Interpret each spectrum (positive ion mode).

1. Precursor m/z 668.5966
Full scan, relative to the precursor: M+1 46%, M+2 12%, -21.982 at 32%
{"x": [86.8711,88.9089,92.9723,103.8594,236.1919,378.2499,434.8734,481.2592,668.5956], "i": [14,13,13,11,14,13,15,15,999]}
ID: Likely inorganic or metal-containing ion. tR 12.1 min. Energy setting: 25.

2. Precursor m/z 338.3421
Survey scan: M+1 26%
{"x": [81.0708,83.0862,88.1127,95.0862,97.1019,111.1171,135.1168,303.3042,321.3159,338.3423], "i": [236,348,844,285,343,232,269,355,286,999], "label": ["C6H9+","C6H11+","C5H14N+","C7H11+","C7H13+","C8H15+","C10H15+","","C22H41O+ (loss of NH3)","C22H44NO+ precursor"]}
ID: C22H44NO+; most likely C22H43NO as [M+H]+. No structure assigned. Class: Fatty Acyls. tR 12.2 min. Energy setting: 25.

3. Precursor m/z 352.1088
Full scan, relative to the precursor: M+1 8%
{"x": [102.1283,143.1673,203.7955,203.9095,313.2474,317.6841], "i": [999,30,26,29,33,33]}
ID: By mass alone: 102.1283 C6H16N+. Ranked ion formulas (unconfirmed): C9H22NO13+ (score 0.48, explains 63%). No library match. tR 12.2 min. Energy setting: 25.

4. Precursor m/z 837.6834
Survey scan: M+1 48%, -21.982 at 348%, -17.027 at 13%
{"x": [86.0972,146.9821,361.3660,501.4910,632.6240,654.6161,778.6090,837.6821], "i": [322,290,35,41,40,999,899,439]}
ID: Composition C47H95N2NaO6P+; not identified further. tR 12.2 min. Energy setting: 25.

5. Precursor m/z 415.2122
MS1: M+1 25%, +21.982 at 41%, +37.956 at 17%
{"x": [106.1352,119.0859,170.1985,183.0989,239.2364], "i": [21,999,24,27,21], "label": ["","C9H11+","","",""]}
ID: Best ion formula, uncertain: C24H31O6+. tR 12.2 min. Energy setting: 25.
Possible structures for C24H30O6 [M+H]+ (probability): Dimethyldibenzylidene sorbitol, Cc1ccc(C2OC3COC(c4ccc(C)c(C)c4)OC3C(C(O)CO)O2)cc1C: 27%; other: 73%

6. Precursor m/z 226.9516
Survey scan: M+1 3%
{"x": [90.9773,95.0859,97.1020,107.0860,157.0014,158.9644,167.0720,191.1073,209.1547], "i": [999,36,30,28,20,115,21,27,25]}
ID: Likely salt cluster ion: C3HO4F3Na3+. tR 12.2 min. Energy setting: 25.

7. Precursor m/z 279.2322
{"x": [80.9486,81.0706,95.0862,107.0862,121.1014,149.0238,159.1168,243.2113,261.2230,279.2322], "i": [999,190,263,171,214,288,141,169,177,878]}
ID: Composition C18H31O2+; not identified further. The spectrum may be mixed. tR 12.2 min. Energy setting: 25.

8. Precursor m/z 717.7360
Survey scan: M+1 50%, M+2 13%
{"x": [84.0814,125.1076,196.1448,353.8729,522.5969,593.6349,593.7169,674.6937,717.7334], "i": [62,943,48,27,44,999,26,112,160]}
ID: By mass alone: 125.1076 C7H13N2+, 84.0814 C5H10N+. No formula scored well. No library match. tR 12.2 min. Energy setting: 25.

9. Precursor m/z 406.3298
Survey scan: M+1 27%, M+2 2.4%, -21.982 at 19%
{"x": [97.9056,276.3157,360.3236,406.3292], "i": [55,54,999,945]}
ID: Best ion formula, uncertain: C23H45NNaO3+. A better scan would help confirm this. tR 12.2 min. Energy setting: 25.

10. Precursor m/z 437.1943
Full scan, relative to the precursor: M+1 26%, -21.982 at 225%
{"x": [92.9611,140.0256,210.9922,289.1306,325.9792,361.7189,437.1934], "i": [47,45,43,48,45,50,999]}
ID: Best ion formula, uncertain: C24H30NaO6+. Another ion of the same compound would help confirm this. tR 12.2 min. Energy setting: 25.

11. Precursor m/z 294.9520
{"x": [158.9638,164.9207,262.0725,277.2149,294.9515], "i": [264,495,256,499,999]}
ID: Likely inorganic or metal-containing ion. A better scan would help confirm this. The spectrum may be mixed. tR 12.2 min. Energy setting: 25.

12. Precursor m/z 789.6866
{"x": [86.0974,123.0921,184.0735,185.0770,207.1612,208.1444,225.1707,548.6146,565.6410,715.7176], "i": [50,45,999,46,57,50,59,23,73,66], "label": ["C5H12N+","C7H11N2+","C5H15NO4P+","","","","","","C38H81N2+",""]}
ID: C45H94N2O6P+; most likely C45H93N2O6P as [M+H]+. No structure assigned. The spectrum may be mixed. tR 12.2 min. Energy setting: 25.

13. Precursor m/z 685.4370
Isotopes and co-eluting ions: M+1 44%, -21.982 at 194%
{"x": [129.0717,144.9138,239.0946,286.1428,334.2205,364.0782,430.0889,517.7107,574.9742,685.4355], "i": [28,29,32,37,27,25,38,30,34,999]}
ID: Composition C42H63NaO4P+; not identified further. Another ion of the same compound would help confirm this. tR 12.2 min. Energy setting: 25.

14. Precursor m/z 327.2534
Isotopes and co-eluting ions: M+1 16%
{"x": [81.0707,89.0604,95.0863,109.1017,127.1126,176.7989,217.1957,262.2394,279.2411,327.2547], "i": [355,641,285,347,435,246,358,215,252,999], "label": ["C6H9+","","C7H11+","C8H13+","C8H15O+","","C16H25+ (loss of C3H10O4)","","","C19H35O4+ precursor"]}
ID: C19H35O4+; most likely C19H34O4 as [M+H]+. No structure assigned. tR 12.2 min. Energy setting: 25.

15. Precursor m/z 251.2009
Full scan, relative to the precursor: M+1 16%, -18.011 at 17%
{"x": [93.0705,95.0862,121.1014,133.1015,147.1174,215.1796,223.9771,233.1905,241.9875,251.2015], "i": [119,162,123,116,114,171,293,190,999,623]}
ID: Composition C16H27O2+; not identified further. tR 12.3 min. Energy setting: 25.

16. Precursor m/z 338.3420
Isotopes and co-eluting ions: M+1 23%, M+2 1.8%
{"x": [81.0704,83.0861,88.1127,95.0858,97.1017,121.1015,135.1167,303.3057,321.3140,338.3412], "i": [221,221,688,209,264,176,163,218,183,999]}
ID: Precursor loses H2O + NH3 to 303.3057. Ranked ion formulas (unconfirmed): C22H44NO+ (score 0.95, explains 74%). If right, neutral C22H43NO, [M+H]+. If C22H44NO+: main product ions: 303.3057 C22H39+, 135.1167 C10H15+, 121.1015 C9H13+, 97.1017 C7H13+, 95.0858 C7H11+, 88.1127 C5H14N+, 83.0861 C6H11+, 81.0704 C6H9+. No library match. tR 12.3 min. Energy setting: 25.

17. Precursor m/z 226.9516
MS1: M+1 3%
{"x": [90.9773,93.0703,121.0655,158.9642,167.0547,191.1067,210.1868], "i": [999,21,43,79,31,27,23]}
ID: Likely salt cluster ion: C3HO4F3Na3+. tR 12.3 min. Energy setting: 25.

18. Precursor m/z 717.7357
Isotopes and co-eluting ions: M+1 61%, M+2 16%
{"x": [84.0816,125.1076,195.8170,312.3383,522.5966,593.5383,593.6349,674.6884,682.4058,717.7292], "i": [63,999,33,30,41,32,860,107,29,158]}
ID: By mass alone: 125.1076 C7H13N2+, 84.0816 C5H10N+. No formula scored well. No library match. tR 12.3 min. Energy setting: 25.

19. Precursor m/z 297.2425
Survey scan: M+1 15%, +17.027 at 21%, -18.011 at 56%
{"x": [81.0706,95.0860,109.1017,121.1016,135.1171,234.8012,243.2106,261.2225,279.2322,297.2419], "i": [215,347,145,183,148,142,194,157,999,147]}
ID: Composition C18H33O3+; not identified further. tR 12.3 min. Energy setting: 25.

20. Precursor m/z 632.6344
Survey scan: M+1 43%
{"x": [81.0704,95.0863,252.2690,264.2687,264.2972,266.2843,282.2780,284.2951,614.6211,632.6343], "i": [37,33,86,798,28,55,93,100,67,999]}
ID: Composition C42H82NO2+; not identified further. tR 12.3 min. Energy setting: 25.

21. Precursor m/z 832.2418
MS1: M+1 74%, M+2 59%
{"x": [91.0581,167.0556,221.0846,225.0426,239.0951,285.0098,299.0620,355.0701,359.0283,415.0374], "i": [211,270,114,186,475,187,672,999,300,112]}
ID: Likely siloxane background ion. tR 12.3 min. Energy setting: 25.

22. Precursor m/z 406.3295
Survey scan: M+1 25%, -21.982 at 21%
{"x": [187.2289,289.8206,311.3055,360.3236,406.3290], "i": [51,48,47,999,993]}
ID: Best ion formula, uncertain: C23H45NNaO3+. A better scan would help confirm this. tR 12.4 min. Energy setting: 25.

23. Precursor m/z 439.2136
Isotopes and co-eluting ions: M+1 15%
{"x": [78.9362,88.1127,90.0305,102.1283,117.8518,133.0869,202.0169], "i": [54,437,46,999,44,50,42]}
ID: By mass alone: 102.1283 C6H16N+, 88.1127 C5H14N+. Ranked ion formulas (unconfirmed): C27H27N4O2+ (score 0.12, explains 76%). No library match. tR 12.4 min. Energy setting: 25.

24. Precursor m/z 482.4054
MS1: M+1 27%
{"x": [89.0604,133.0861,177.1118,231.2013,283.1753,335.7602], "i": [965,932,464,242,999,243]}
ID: C25H56NO7+; most likely C25H52O7 as [M+NH4]+. No structure assigned. tR 12.4 min. Energy setting: 25.

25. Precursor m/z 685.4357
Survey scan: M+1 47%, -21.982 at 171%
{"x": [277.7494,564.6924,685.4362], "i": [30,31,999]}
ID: Composition C42H63NaO4P+; not identified further. Another ion of the same compound would help confirm this. tR 12.4 min. Energy setting: 25.

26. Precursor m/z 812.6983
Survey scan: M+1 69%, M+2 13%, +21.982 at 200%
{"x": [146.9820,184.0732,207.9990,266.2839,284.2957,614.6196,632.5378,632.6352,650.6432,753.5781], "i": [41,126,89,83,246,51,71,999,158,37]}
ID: No formula scored well. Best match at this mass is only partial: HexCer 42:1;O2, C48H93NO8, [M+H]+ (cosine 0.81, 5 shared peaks). tR 12.4 min. Energy setting: 25.

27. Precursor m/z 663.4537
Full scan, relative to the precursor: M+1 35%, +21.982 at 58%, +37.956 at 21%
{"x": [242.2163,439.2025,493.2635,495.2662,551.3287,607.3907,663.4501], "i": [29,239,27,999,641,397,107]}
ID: Ranked ion formulas (unconfirmed): C44H59N2O3+ (score 0.13, explains 95%). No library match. tR 12.4 min. Energy setting: 25.

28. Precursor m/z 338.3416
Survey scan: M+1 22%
{"x": [81.0706,83.0863,88.1126,95.0861,97.1018,111.1173,121.1013,303.3047,321.3154,338.3417], "i": [176,240,667,293,177,174,163,415,358,999], "label": ["C6H9+","C6H11+","C5H14N+","C7H11+","C7H13+","C8H15+","C9H13+","","","C22H44NO+ precursor"]}
ID: Likely the lipid FA 22:1 amide (C22H43NO, [M+H]+). tR 12.4 min. Energy setting: 25.

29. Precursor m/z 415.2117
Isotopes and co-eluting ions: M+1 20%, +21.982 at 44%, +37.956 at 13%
{"x": [80.9485,119.0859,220.9352,245.9534,257.0551], "i": [34,999,32,21,20], "label": ["","C9H11+","","",""]}
ID: Composition C24H31O6+; not identified further. A better scan would help confirm this. tR 12.4 min. Energy setting: 25.
Possible structures (probability): Schizandrin, COc1cc2c(c(OC)c1OC)-c1c(cc(OC)c(OC)c1OC)CC(C)(O)C(C)C2 as [M+H-H2O]+: 30%; Dimethyldibenzylidene sorbitol, Cc1ccc(C2OC3COC(c4ccc(C)c(C)c4)OC3C(C(O)CO)O2)cc1C as [M+H]+: 7%; CCc1ccc(C2OC3COC(c4ccc(CC)cc4)OC3C(C(O)CO)O2)cc1 as [M+H]+: 4%; other: 59%

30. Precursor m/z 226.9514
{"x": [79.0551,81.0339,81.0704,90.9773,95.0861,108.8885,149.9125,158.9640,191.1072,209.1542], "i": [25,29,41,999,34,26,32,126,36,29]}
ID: Likely salt cluster ion: C3HO4F3Na3+. tR 12.4 min. Energy setting: 25.

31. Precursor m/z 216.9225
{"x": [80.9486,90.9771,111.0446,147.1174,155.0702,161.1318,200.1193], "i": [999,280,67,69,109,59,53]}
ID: Likely salt cluster ion: C2H2O4ClNa4+. tR 12.4 min. Energy setting: 25.

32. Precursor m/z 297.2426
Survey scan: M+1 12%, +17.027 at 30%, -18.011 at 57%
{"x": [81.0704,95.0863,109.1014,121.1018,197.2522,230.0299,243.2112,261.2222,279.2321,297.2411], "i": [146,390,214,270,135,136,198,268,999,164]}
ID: Composition C18H33O3+; not identified further. tR 12.5 min. Energy setting: 25.

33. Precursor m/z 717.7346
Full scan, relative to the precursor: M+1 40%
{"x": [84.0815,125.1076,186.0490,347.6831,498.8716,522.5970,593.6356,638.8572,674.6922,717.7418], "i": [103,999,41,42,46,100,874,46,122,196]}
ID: By mass alone: 125.1076 C7H13N2+, 84.0815 C5H10N+. Ranked ion formulas (unconfirmed): C46H93N4O+ (score 0.08, explains 60%). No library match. tR 12.5 min. Energy setting: 25.

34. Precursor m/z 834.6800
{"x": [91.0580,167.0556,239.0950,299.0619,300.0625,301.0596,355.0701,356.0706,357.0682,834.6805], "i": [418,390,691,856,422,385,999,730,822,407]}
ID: Composition C48H93NNaO8+; not identified further. Another ion of the same compound would help confirm this. The spectrum may be mixed. tR 12.5 min. Energy setting: 25.

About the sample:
Species: Homo sapiens
Mass spectrometer: Thermo Q Exactive Orbitrap
Run details: blank or medium control
Strain: RCC4
Genotype: control shRNA (shNC)
Method: positive ion mode
Extract: methanol-chloroform lipid extraction
Material: renal cancer cells
Medium: DMEM with 10% fetal bovine serum
Title: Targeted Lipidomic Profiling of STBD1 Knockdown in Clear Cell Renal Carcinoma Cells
